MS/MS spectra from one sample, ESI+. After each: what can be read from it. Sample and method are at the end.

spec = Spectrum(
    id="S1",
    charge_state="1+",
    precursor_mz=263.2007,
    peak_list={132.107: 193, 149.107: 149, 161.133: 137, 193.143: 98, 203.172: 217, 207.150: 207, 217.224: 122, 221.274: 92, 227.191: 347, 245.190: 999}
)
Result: Ion formula probably C17H27O2+. Some main peaks are unassigned, so the spectrum may be mixed. tR 7.7 min.

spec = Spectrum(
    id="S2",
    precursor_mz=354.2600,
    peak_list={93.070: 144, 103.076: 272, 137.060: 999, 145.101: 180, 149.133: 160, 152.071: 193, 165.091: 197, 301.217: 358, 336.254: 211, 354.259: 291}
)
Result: By mass alone: 149.133 C11H17+, 145.101 C11H13+, 93.070 C7H9+. tR 7.9 min.

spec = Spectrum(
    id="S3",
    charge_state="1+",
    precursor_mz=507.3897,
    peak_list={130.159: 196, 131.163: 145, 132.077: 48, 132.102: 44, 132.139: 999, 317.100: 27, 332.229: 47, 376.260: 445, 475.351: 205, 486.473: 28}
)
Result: By mass alone: 132.139 C7H18NO+, 130.159 C8H20N+. tR 7.8 min.

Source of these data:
Sample origin: Mus musculus; MERS coronavirus
Instrument: LTQ Orbitrap Velos
Sample: method: lipidomics LC-MS/MS positive mode, LTQ Orbitrap Velos, HSS T3; treatment: icMERS-CoV MA1 infection, 5x10^4 pfu; dose: 5x10^4 pfu; time: day 2; material: lung; strain: C57BL/6J-hDPP4
Dataset: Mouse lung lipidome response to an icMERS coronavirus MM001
